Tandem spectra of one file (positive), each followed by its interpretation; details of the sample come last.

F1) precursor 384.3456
# HIGH (over 50%)
338.3419 [C22H44NO+ (CH2O2 lost)]
# MID (15 to 50%)
97.1026,87.0454,83.0869,339.3509,95.0869 [C7H11+],321.3207,81.0711 [C6H9+]
# LOW (up to 15%)
111.1181 [C8H15+],107.0869 [C8H11+],303.3079,109.1025 [C8H13+],135.1180 [C10H15+],149.1341
Identity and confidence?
Likely formula C23H45NO3 ([M+H]+, ion C23H46NO3+). A better scan would help confirm this. Eluted at 414 s.

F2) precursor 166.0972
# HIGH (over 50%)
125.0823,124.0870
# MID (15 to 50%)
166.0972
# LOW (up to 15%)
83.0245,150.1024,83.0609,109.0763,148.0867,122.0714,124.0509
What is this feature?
The ion is C8H12N3O+. A better scan would help confirm this. Eluted at 423 s.

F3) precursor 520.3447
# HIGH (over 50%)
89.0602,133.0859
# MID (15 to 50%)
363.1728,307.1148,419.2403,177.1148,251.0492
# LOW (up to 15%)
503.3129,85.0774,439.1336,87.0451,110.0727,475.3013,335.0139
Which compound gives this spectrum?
Low-mass fragments fit 89.0602 C4H9O2+, 87.0451 C4H7O2+. Eluted at 390 s.

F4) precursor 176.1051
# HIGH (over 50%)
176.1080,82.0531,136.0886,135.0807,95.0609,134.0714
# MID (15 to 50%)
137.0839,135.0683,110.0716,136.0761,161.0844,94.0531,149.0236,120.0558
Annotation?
Low-mass fragments fit 134.0714 C7H8N3+, 120.0558 C6H6N3+, 110.0716 C5H8N3+. Eluted at 387 s.

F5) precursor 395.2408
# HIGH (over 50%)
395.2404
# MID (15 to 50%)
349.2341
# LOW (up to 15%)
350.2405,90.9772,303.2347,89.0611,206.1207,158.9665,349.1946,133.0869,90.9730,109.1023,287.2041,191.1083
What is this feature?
Tentative composition C20H36NaO6+. A better scan would help confirm this. Eluted at 422 s.

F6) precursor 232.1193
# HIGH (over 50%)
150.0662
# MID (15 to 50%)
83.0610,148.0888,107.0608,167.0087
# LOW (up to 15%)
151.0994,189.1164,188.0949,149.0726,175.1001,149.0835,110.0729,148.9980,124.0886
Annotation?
Ranked ion formulas (unconfirmed): C11H14N5O+, score 0.85. Top candidate: [M+H]+ of C11H13N5O. If C11H14N5O+: assigned ions: 150.0662 C7H8N3O+, 149.0835 C7H9N4+, 107.0608 C6H7N2+, 83.0610 C4H7N2+. Eluted at 428 s.

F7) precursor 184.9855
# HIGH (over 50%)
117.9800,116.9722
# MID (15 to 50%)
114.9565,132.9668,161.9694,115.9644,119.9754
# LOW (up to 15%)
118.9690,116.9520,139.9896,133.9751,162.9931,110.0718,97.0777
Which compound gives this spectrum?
Likely inorganic or metal-containing ion. Eluted at 412 s.

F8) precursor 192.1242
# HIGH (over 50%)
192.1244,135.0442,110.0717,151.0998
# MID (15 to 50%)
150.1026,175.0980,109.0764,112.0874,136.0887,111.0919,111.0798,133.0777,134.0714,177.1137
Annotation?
The ion is C9H14N5+. Eluted at 440 s.

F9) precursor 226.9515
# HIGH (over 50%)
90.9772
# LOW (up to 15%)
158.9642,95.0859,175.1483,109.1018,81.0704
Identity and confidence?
Likely salt cluster ion: C3HO4F3Na3+. Eluted at 433 s.

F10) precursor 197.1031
# HIGH (over 50%)
179.0926 [C8H11N4O+ (H2O lost)],137.0840,155.0928 [C6H11N4O+ (C2H2O lost)],113.0826 [C4H9N4+ (C4H4O2 lost)]
# MID (15 to 50%)
110.0729,151.0977 [C7H11N4+ (CH2O2 lost)],197.1064 [C8H13N4O2+ precursor],112.0873 [C5H10N3+ (C3H3NO2 lost)],91.0556
# LOW (up to 15%)
100.0772,153.1156,85.0297 [C4H5O2+],158.1563,85.0773 [C4H9N2+]
What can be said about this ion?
Likely formula C8H12N4O2 ([M+H]+, ion C8H13N4O2+). Eluted at 425 s.

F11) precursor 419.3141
# HIGH (over 50%)
149.0233 [C8H5O3+],85.1018 [C6H13+]
# MID (15 to 50%)
357.2088
# LOW (up to 15%)
150.0283,375.2249,337.1858,339.2032,355.1957
Which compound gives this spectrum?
Tentatively Diisononyl phthalate, CC(C)CCCCCCOC(=O)c1ccccc1C(=O)OCCCCCCC(C)C or a related isomer (C26H42O4, [M+H]+). Likely class: Benzene and substituted derivatives. Eluted at 374 s.
Possible structures for C26H42O4 [M+H]+ (probability): Diisononyl phthalate, CC(C)CCCCCCOC(=O)c1ccccc1C(=O)OCCCCCCC(C)C, p=0.56 | Dinonyl phthalate, CCCCCCCCCOC(=O)c1ccccc1C(=O)OCCCCCCCCC, p=0.04 | other, p=0.40

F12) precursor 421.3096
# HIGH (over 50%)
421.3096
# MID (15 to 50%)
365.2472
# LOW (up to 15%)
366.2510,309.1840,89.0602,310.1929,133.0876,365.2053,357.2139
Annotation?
Mass differences fit C4H8 to 365.2472. Low-mass fragments fit 89.0602 C4H9O2+. Eluted at 396 s.

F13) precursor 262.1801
# HIGH (over 50%)
262.1801 [C16H24NO2+ precursor]
# LOW (up to 15%)
189.0936,124.0885,245.1557 [C16H21O2+ (NH3 lost)],123.0807 [C8H11O+],95.0866 [C7H11+],162.1047 [C11H14O+•],170.7885,112.0880,154.1348,164.0822,162.0687 [C10H10O2+•],109.0774
Which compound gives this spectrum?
The ion is C16H24NO2+. Eluted at 436 s.

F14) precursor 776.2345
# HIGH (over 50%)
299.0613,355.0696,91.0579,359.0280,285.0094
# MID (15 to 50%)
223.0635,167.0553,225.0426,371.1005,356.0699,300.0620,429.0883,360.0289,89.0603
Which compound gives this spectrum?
Likely siloxane background ion. Eluted at 386 s.

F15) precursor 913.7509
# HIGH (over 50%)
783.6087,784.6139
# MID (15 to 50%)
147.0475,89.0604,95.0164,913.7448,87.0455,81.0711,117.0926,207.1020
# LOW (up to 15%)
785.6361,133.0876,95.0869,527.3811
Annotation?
Tentative composition C55H102NaO8+. A better scan would help confirm this. Eluted at 440 s.

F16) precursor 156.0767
# HIGH (over 50%)
110.0716 [C5H8N3+ (CH2O2 lost)],98.0479
# MID (15 to 50%)
139.0741 [C6H9N3O+•]
# LOW (up to 15%)
114.0664 [C4H8N3O+ (C2H2O lost)],87.0559 [C3H7N2O+ (C3H3NO lost)],97.0775,102.0929,114.1029,111.0762,140.0795,111.0932,138.1044,112.0874
Best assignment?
Likely formula C6H9N3O2 ([M+H]+, ion C6H10N3O2+). Eluted at 436 s.

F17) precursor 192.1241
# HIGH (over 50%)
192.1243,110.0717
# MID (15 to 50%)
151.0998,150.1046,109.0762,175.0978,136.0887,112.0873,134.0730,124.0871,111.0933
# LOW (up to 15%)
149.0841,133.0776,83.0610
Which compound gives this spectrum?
The ion is C9H14N5+. A better scan would help confirm this. Eluted at 402 s.

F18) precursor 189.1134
# HIGH (over 50%)
189.1134 [C10H13N4+ precursor],148.0868 [C8H10N3+ (C2H3N lost)],107.0607 [C6H7N2+ (C4H6N2 lost)]
# MID (15 to 50%)
149.0841,167.0065,80.0500 [C5H6N+]
# LOW (up to 15%)
108.0572,150.0902,104.0087,148.9962,173.0823 [C9H9N4+ (CH4 lost)],165.0084,149.0253,122.0729
Identity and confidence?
Tentative composition C10H13N4+. Eluted at 436 s.

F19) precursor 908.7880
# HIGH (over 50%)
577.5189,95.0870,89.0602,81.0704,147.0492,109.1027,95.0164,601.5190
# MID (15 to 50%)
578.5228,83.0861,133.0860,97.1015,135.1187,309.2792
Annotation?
Low-mass fragments fit 97.1015 C7H13+, 89.0602 C4H9O2+, 83.0861 C6H11+, 81.0704 C6H9+. Eluted at 394 s.

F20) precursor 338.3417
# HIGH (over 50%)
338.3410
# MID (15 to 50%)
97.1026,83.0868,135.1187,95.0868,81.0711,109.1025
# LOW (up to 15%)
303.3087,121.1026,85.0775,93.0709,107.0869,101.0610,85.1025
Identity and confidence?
Low-mass fragments fit 93.0709 C7H9+. Eluted at 403 s.

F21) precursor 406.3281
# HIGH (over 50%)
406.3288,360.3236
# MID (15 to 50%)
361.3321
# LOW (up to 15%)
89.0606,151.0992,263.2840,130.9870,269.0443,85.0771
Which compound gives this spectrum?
Mass differences fit CH2O2 to 360.3236. Ranked ion formulas (unconfirmed): C20H44N3O5+, score 0.79. Top candidate: [M+H]+ of C20H43N3O5. If C20H44N3O5+: main product ions: 360.3236 C19H42N3O3+, 85.0771 C4H9N2+. Eluted at 435 s.

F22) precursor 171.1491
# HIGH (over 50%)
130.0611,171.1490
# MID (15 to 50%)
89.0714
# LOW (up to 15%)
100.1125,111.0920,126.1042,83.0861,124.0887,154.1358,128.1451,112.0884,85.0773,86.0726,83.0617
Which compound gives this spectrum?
Tentative composition C9H19N2O+. Eluted at 398 s.

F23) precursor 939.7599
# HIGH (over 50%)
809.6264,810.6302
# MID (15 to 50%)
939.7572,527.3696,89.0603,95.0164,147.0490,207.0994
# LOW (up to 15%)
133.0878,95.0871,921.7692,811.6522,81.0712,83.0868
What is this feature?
Tentative composition C57H104NaO8+. This ion alone may not settle the call. Eluted at 432 s.

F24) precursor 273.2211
# HIGH (over 50%)
273.2211 [C19H29O+ precursor]
# LOW (up to 15%)
150.1046 [C10H14O+•],201.1668,97.0665,232.1583,111.0812 [C7H11O+],109.1023 [C8H13+],95.0867 [C7H11+],203.1451,136.0882 [C9H12O+•],145.1023 [C11H13+],135.0816 [C9H11O+],174.0097,199.1509
What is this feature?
Likely formula C19H28O ([M+H]+, ion C19H29O+). Eluted at 377 s.

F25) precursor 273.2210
# HIGH (over 50%)
273.2210 [C19H29O+ precursor]
# MID (15 to 50%)
150.1046 [C10H14O+•]
# LOW (up to 15%)
203.1461,201.1639 [C15H21+ (C4H8O lost)],97.0662 [C6H9O+],258.2010,111.0817 [C7H11O+],163.1131 [C11H15O+],121.1026 [C9H13+],232.0713,232.1580,217.1613,177.1654 [C13H21+ (C6H8O lost)],149.0970 [C10H13O+]
Which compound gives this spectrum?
Likely formula C19H28O ([M+H]+, ion C19H29O+). Eluted at 407 s.

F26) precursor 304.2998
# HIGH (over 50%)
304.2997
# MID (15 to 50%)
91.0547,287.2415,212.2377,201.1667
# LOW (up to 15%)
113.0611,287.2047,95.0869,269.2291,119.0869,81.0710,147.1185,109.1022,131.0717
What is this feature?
The ion is C21H38N+. Eluted at 419 s.

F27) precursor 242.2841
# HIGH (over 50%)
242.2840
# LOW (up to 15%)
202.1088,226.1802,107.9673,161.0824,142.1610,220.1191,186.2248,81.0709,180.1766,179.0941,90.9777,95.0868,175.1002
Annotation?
Tentative composition C16H36N+. Eluted at 427 s.

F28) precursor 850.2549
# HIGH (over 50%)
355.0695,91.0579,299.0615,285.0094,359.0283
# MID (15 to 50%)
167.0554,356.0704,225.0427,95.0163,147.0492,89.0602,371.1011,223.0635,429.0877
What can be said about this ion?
Likely siloxane background ion. Eluted at 410 s.

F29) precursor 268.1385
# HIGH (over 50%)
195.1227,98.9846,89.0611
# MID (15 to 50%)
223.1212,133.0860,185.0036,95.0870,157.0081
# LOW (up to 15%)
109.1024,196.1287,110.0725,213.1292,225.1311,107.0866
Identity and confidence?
Tentative composition C10H22NO7+. The call may need more than this one scan. Eluted at 405 s.

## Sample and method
Source given for the study: environmental samples
Acquired on: Q-Exactive
Preparation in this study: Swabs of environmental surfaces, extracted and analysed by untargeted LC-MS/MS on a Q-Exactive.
Material: environmental swab
Setting: human habitat
Title: MS Human Habitat Group 2
Tags: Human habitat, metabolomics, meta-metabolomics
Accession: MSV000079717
